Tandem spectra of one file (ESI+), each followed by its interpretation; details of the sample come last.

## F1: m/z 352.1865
70.0655:16[C4H8N+] 72.0811:15[C4H10N+] 75.0556:9[C2H7N2O+] 84.0810:10[C5H10N+] 86.0966:100[C5H12N+] 129.1022:7[C6H13N2O+] 136.0759:24[C8H10NO+] 143.1181:78[C7H15N2O+] 165.0548:17[C9H9O3+] 171.1132:19[C8H15N2O2+] 173.1286:12[C8H17N2O2+] 174.1325:7 182.0814:34[C9H12NO3+] 239.1030:9[C11H15N2O4+]
ID: Tentatively Gly-Ile-Tyr, CCC(C)C(NC(=O)CN)C(=O)NC(Cc1ccc(O)cc1)C(=O)O or a related isomer (C17H25N3O5, [M+H]+). It comes off at 106 s.
Possible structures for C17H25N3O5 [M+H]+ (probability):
Gly-Leu-Tyr, CC(C)CC(NC(=O)CN)C(=O)NC(Cc1ccc(O)cc1)C(=O)O 0.07
Gly-Ile-Tyr, CCC(C)C(NC(=O)CN)C(=O)NC(Cc1ccc(O)cc1)C(=O)O 0.06
Ile-Gly-Tyr, CCC(C)C(N)C(=O)NCC(=O)NC(Cc1ccc(O)cc1)C(=O)O 0.06
Leu-Gly-Tyr, CC(C)CC(N)C(=O)NCC(=O)NC(Cc1ccc(O)cc1)C(=O)O 0.05
not listed 0.76

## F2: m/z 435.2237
70.0656:100[C4H8N+] 71.0689:5 72.0812:19[C4H10N+] 74.0605:6[C3H8NO+] 84.0810:11[C5H10N+] 86.0966:32[C5H12N+] 110.0717:6[C5H8N3+] 120.0810:13[C8H10N+] 129.1024:18[C6H13N2O+] 136.0759:7[C8H10NO+] 217.1186:5[C9H17N2O4+] 279.1339:63[C14H19N2O4+] 280.1372:9
ID: Ion formula probably C21H31N4O6+. This ion alone may not settle the call. It comes off at 115 s.

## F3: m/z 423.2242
70.0656:20[C4H8N+] 72.0812:20[C4H10N+] 84.0447:6[C4H6NO+] 84.0810:11[C5H10N+] 86.0967:100[C5H12N+] 87.0998:5 129.1024:11[C6H13N2O+] 136.0760:16[C8H10NO+] 143.1180:9[C7H15N2O+] 157.1337:11[C8H17N2O+] 165.0550:9[C9H9O3+] 182.0814:17[C9H12NO3+] 197.1289:9[C10H17N2O2+] 215.1395:12[C10H19N2O3+]
ID: Tentatively Ile-Gln-Tyr, CCC(C)C(N)C(=O)NC(CCC(N)=O)C(=O)NC(Cc1ccc(O)cc1)C(=O)O or a related isomer (C20H30N4O6, [M+H]+). It comes off at 113 s.
Possible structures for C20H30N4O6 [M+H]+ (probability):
Ile-Gln-Tyr, CCC(C)C(N)C(=O)NC(CCC(N)=O)C(=O)NC(Cc1ccc(O)cc1)C(=O)O 0.22
Leu-Gln-Tyr, CC(C)CC(N)C(=O)NC(CCC(N)=O)C(=O)NC(Cc1ccc(O)cc1)C(=O)O 0.04
not listed 0.74

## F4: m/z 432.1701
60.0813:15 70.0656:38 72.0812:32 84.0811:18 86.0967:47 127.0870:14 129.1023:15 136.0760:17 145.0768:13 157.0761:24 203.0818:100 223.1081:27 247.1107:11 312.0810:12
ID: Small ions: 157.0761 C10H9N2+, 136.0760 C8H10NO+, 127.0870 C6H11N2O+, 86.0967 C5H12N+, 84.0811 C5H10N+, 72.0812 C4H10N+, 70.0656 C4H8N+, 60.0813 C3H10N+. Ranked ion formulas (unconfirmed): C20H26N5O4S+ (100% of fragment height). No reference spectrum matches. It comes off at 104 s.

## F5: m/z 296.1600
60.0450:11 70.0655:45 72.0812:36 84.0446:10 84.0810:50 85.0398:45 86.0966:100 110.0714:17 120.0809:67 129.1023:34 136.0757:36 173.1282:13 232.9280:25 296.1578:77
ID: Small ions: 120.0809 C8H10N+, 86.0966 C5H12N+, 85.0398 C3H5N2O+, 84.0810 C5H10N+, 84.0446 C4H6NO+, 72.0812 C4H10N+, 70.0655 C4H8N+, 60.0450 C2H6NO+. Ranked ion formulas (unconfirmed): C14H22N3O4+ (92% of fragment height). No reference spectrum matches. It comes off at 109 s.

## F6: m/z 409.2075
70.0655:22[C4H8N+] 72.0812:14[C4H10N+] 74.0604:7[C3H8NO+] 84.0810:14[C5H10N+] 86.0966:100[C5H12N+] 129.1025:10[C6H13N2O+] 136.0757:14[C8H10NO+] 141.1025:10[C7H13N2O+] 155.1181:19[C8H15N2O+] 183.1131:14[C9H15N2O2+] 200.1395:65[C9H18N3O2+] 201.1423:10 228.1347:21[C10H18N3O3+] 409.2062:7[C19H29N4O6+ precursor]
ID: Tentatively Asn-Ile-Tyr, CCC(C)C(NC(=O)C(N)CC(N)=O)C(=O)NC(Cc1ccc(O)cc1)C(=O)O or a related isomer (C19H28N4O6, [M+H]+). Likely class: Polypeptides. It comes off at 106 s.
Possible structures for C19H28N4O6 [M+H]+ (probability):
Asn-Ile-Tyr, CCC(C)C(NC(=O)C(N)CC(N)=O)C(=O)NC(Cc1ccc(O)cc1)C(=O)O 0.18
Asn-Leu-Tyr, CC(C)CC(NC(=O)C(N)CC(N)=O)C(=O)NC(Cc1ccc(O)cc1)C(=O)O 0.04
Ile-Asn-Tyr, CCC(C)C(N)C(=O)NC(CC(N)=O)C(=O)NC(Cc1ccc(O)cc1)C(=O)O 0.04
not listed 0.74

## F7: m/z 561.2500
70.0655:15[C4H8N+] 72.0812:22[C4H10N+] 86.0965:32[C5H12N+] 132.1019:28[C6H14NO2+] 143.0815:13[C6H11N2O2+] 185.0556:24[C7H9N2O4+] 189.1233:24[C8H17N2O3+] 203.0665:23[C7H11N2O5+] 215.1389:18[C10H19N2O3+] 231.0612:100[C8H11N2O6+] 260.1606:16[C11H22N3O4+] 274.1035:18[C10H16N3O6+] 302.0978:84[C11H16N3O7+] 373.1353:28[C14H21N4O8+]
ID: C22H37N6O11+; most likely C22H36N6O11 as [M+H]+. No structure assigned. It comes off at 103 s.

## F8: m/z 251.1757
70.0656:6[C4H8N+] 71.0859:7[C5H11+] 72.0812:5[C4H10N+] 84.0809:5[C5H10N+] 86.0966:14[C5H12N+] 120.0809:77[C8H10N+] 121.0842:6 129.1022:6[C6H13N2O+] 135.0917:17[C8H11N2+] 163.0868:28[C9H11N2O+ loss of C5H12O] 181.0974:24[C9H13N2O2+ loss of C5H10] 185.0486:6 203.0589:6 251.1756:100[C14H23N2O2+ precursor]
ID: Composition C14H23N2O2+; not identified further. A better scan would help confirm this. It comes off at 112 s.

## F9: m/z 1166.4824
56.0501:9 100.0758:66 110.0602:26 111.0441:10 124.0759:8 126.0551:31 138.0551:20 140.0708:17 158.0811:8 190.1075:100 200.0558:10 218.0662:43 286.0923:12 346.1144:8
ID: Small ions: 56.0501 C3H6N+. Formula: undetermined. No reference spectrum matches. It comes off at 109 s.

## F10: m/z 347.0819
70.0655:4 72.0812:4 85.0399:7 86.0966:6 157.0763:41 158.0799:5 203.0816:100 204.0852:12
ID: Small ions: 157.0763 C10H9N2+, 86.0966 C5H12N+, 85.0399 C3H5N2O+. Ranked ion formulas (unconfirmed): C15H15N4O4S+ (93% of fragment height). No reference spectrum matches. It comes off at 106 s.

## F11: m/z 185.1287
55.0548:10[C4H7+] 83.0857:29[C6H11+] 84.9599:27 93.0700:4[C7H9+ loss of C2H8N2O2] 102.9702:5 111.0806:6[C7H11O+ loss of C2H6N2O] 117.9798:8 126.0914:100[C7H12NO+ loss of C2H5NO] 127.0949:7 139.0754:14[C8H11O2+ loss of CH6N2] 140.1070:7[C8H14NO+ loss of CH3NO] 143.9970:7 168.1019:6[C9H14NO2+ loss of NH3] 185.1286:29[C9H17N2O2+ precursor]
ID: C9H17N2O2+; most likely C9H16N2O2 as [M+H]+. No structure assigned. A better scan would help confirm this. It comes off at 101 s.

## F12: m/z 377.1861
70.0655:22[C4H8N+] 72.0811:16[C4H10N+] 84.0810:12[C5H10N+] 86.0966:84[C5H12N+] 110.0715:9[C5H8N3+] 120.0809:8[C8H10N+] 129.1024:12[C6H13N2O+] 136.0757:9[C8H10NO+] 141.1021:13[C7H13N2O+] 155.1178:20[C8H15N2O+] 183.1130:17[C9H15N2O2+] 200.1395:100[C9H18N3O2+] 201.1424:12 228.1347:22[C10H18N3O3+]
ID: Tentatively Ile-Asn-Met, CCC(C)C(N)C(=O)NC(CC(N)=O)C(=O)NC(CCSC)C(=O)O or a related isomer (C15H28N4O5S, [M+H]+). Likely class: Polypeptides. It comes off at 106 s.

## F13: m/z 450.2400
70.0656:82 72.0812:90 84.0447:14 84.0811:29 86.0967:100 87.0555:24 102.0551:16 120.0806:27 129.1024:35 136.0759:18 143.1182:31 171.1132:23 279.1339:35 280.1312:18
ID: Small ions: 143.1182 C7H15N2O+, 136.0759 C8H10NO+, 120.0806 C8H10N+, 102.0551 C4H8NO2+, 87.0555 C3H7N2O+, 86.0967 C5H12N+, 84.0811 C5H10N+, 84.0447 C4H6NO+, 72.0812 C4H10N+, 70.0656 C4H8N+. Ranked ion formulas (unconfirmed): C26H32N3O4+ (100% of fragment height). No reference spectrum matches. It comes off at 113 s.

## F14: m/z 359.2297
70.0655:19[C4H8N+] 72.0812:48[C4H10N+] 83.0606:16[C4H7N2+] 84.0446:18[C4H6NO+] 84.0810:15[C5H10N+] 86.0966:99[C5H12N+] 129.1024:15[C6H13N2O+] 132.1021:100[C6H14NO2+] 182.1290:83[C9H16N3O+] 183.1132:80[C9H15N2O2+] 200.1396:42[C9H18N3O2+] 210.1240:32[C10H16N3O2+] 228.1346:17[C10H18N3O3+] 341.2192:40[C16H29N4O4+ loss of H2O]
ID: Tentatively Gln-Val-Leu, CC(C)CC(NC(=O)C(NC(=O)C(N)CCC(N)=O)C(C)C)C(=O)O or a related isomer (C16H30N4O5, [M+H]+). It comes off at 105 s.
Possible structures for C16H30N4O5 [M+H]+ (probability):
Gln-Val-Leu, CC(C)CC(NC(=O)C(NC(=O)C(N)CCC(N)=O)C(C)C)C(=O)O 0.33
Gln-Val-Ile, CCC(C)C(NC(=O)C(NC(=O)C(N)CCC(N)=O)C(C)C)C(=O)O 0.12
not listed 0.55

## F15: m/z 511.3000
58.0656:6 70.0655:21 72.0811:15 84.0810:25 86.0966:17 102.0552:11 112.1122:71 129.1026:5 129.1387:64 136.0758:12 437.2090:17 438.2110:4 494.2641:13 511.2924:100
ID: Small ions: 129.1387 C7H17N2+, 129.1026 C6H13N2O+, 112.1122 C7H14N+, 102.0552 C4H8NO2+, 86.0966 C5H12N+, 84.0810 C5H10N+, 72.0811 C4H10N+, 70.0655 C4H8N+, 58.0656 C3H8N+. Ranked ion formulas (unconfirmed): C26H43N2O8+ (88% of fragment height). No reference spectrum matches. It comes off at 102 s.

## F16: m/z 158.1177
55.0548:6[C4H7+] 55.9350:7 69.0703:13[C5H9+ loss of C3H7NO2] 72.0811:13[C4H10N+ loss of C4H6O2] 97.0077:6 97.0649:39[C6H9O+ loss of C2H7NO] 97.1013:10[C7H13+ loss of CH3NO2] 106.9920:11 125.0026:18 128.9509:9 129.1024:6 135.9455:4 146.9614:5 158.1178:100[C8H16NO2+ precursor]
ID: C8H16NO2+; most likely C8H15NO2 as [M+H]+. No structure assigned. It comes off at 110 s.

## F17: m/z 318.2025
60.0449:7[C2H6NO+] 70.0655:4[C4H8N+] 72.0811:20[C4H10N+] 86.0966:14[C5H12N+] 87.0555:8[C3H7N2O+] 114.0915:8[C6H12NO+] 132.1021:5[C6H14NO2+] 159.1131:100[C7H15N2O2+] 160.1168:8 173.1287:12[C8H17N2O2+] 187.1079:28[C8H15N2O3+]
ID: Tentatively Ser-Val-Leu, CC(C)CC(NC(=O)C(NC(=O)C(N)CO)C(C)C)C(=O)O or a related isomer (C14H27N3O5, [M+H]+). Likely class: Carboxylic acids and derivatives. It comes off at 110 s.
Possible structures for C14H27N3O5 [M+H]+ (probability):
Ser-Val-Ile, CCC(C)C(NC(=O)C(NC(=O)C(N)CO)C(C)C)C(=O)O 0.20
Ser-Val-Leu, CC(C)CC(NC(=O)C(NC(=O)C(N)CO)C(C)C)C(=O)O 0.15
Ser-Leu-Val, CC(C)CC(NC(=O)C(N)CO)C(=O)NC(C(=O)O)C(C)C 0.07
not listed 0.58

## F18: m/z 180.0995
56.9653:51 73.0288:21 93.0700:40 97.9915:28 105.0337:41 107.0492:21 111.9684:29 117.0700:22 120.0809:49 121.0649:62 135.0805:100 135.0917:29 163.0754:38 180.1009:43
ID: Small ions: 135.0917 C8H11N2+, 73.0288 C3H5O2+. Formula: undetermined. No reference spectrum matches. It comes off at 110 s.

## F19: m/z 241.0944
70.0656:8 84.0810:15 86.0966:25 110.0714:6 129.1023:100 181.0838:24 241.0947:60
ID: Ion formula probably C12H14N2NaO2+. This ion alone may not settle the call. It comes off at 103 s.

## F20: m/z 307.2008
70.0656:25[C4H8N+] 72.0812:25[C4H10N+] 84.0810:30[C5H10N+] 86.0966:69[C5H12N+] 120.0811:9[C8H10N+] 122.0965:32[C8H12N+] 126.0915:9[C7H12NO+] 129.1024:38[C6H13N2O+] 136.0759:10[C8H10NO+] 164.1073:10[C10H14NO+] 182.1178:100[C10H16NO2+] 183.1223:11 247.1809:19[C15H23N2O+ loss of C2H4O2] 307.2018:11[C17H27N2O3+ precursor]
ID: Ion formula probably C17H27N2O3+. A better scan would help confirm this. It comes off at 112 s.

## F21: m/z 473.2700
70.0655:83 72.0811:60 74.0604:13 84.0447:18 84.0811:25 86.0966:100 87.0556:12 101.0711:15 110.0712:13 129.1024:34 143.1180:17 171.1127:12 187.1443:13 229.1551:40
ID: Small ions: 110.0712 C5H8N3+, 101.0711 C4H9N2O+, 87.0556 C3H7N2O+, 86.0966 C5H12N+, 84.0811 C5H10N+, 84.0447 C4H6NO+, 74.0604 C3H8NO+, 72.0811 C4H10N+, 70.0655 C4H8N+. Formula: undetermined. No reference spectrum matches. It comes off at 112 s.

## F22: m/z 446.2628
70.0656:39[C4H8N+] 72.0812:100[C4H10N+] 84.0809:18[C5H10N+] 86.0966:100[C5H12N+] 91.0576:15 129.1024:24[C6H13N2O+] 171.0764:14[C7H11N2O3+] 173.1285:22[C8H17N2O2+] 189.0872:17[C7H13N2O4+] 198.0876:27[C8H12N3O3+] 216.0982:30[C8H14N3O4+] 217.0825:29[C8H13N2O5+] 231.1706:25[C11H23N2O3+] 405.2267:19
ID: Ion formula probably C19H36N5O7+. It comes off at 115 s.

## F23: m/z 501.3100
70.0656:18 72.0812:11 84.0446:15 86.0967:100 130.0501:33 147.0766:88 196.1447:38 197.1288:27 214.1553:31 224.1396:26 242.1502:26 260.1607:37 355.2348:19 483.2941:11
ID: Small ions: 147.0766 C5H11N2O3+, 130.0501 C5H8NO3+, 86.0967 C5H12N+, 84.0446 C4H6NO+, 72.0812 C4H10N+, 70.0656 C4H8N+. Formula: undetermined. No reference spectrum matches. It comes off at 113 s.

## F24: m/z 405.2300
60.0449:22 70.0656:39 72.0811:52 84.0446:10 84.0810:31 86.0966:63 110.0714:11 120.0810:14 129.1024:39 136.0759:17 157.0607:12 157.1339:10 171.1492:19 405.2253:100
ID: Small ions: 157.1339 C8H17N2O+, 157.0607 C6H9N2O3+, 120.0810 C8H10N+, 86.0966 C5H12N+, 84.0810 C5H10N+, 84.0446 C4H6NO+, 72.0811 C4H10N+, 70.0656 C4H8N+, 60.0449 C2H6NO+. Formula: undetermined. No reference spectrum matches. It comes off at 108 s.

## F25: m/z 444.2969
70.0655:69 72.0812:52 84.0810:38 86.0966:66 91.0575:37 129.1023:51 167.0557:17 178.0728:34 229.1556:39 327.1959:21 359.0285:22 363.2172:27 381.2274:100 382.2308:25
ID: Small ions: 86.0966 C5H12N+, 84.0810 C5H10N+, 72.0812 C4H10N+, 70.0655 C4H8N+. Formula: undetermined. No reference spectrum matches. It comes off at 104 s.

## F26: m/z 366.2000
70.0655:36[C4H8N+] 72.0811:41[C4H10N+] 84.0447:10[C4H6NO+] 84.0809:23[C5H10N+] 86.0966:100[C5H12N+] 101.0711:9[C4H9N2O+] 102.0549:9[C4H8NO2+] 104.0529:8 110.0714:8[C5H8N3+] 120.0809:46[C8H10N+] 129.1023:24[C6H13N2O+] 166.0864:7[C9H12NO2+] 201.1233:10[C9H17N2O3+] 233.1651:33[C14H21N2O+]
ID: Tentatively Ser-Leu-Phe, CC(C)CC(NC(=O)C(N)CO)C(=O)NC(Cc1ccccc1)C(=O)O or a related isomer (C18H27N3O5, [M+H]+). Likely class: Polypeptides. It comes off at 103 s.

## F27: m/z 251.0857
70.0656:12[C4H8N+] 84.0447:14[C4H6NO+] 84.0811:10[C5H10N+] 86.0966:42 130.0498:11 157.0765:10[C10H9N2+ loss of C2H6O2S] 192.0475:18[C10H10NOS+ loss of C2H5NO] 210.1112:12 216.0482:29[C12H10NOS+ loss of H2O + NH3] 219.0355:24[C11H9NO2S+•] 234.0587:100[C12H12NO2S+ loss of NH3] 235.0616:15 235.1451:8 251.0883:11
ID: Ion formula probably C12H15N2O2S+. A better scan would help confirm this. It comes off at 117 s.

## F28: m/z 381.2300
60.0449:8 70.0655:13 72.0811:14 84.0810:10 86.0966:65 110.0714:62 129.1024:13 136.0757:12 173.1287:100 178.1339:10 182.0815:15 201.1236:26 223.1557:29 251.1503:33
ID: Small ions: 86.0966 C5H12N+, 84.0810 C5H10N+, 72.0811 C4H10N+, 70.0655 C4H8N+, 60.0449 C2H6NO+. Formula: undetermined. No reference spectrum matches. It comes off at 106 s.

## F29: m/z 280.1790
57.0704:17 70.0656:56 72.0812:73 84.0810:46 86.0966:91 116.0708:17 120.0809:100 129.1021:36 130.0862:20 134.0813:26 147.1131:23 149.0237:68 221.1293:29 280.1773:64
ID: Small ions: 147.1131 C6H15N2O2+, 120.0809 C8H10N+, 116.0708 C5H10NO2+, 86.0966 C5H12N+, 84.0810 C5H10N+, 72.0812 C4H10N+, 70.0656 C4H8N+, 57.0704 C4H9+. Formula: undetermined. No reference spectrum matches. It comes off at 104 s.

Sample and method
Source: Rattus norvegicus
Acquired on: Q Exactive
Preparation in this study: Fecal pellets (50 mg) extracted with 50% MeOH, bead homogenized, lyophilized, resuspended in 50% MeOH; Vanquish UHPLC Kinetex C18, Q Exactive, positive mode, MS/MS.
Material: feces
Title: ONR RatStudy
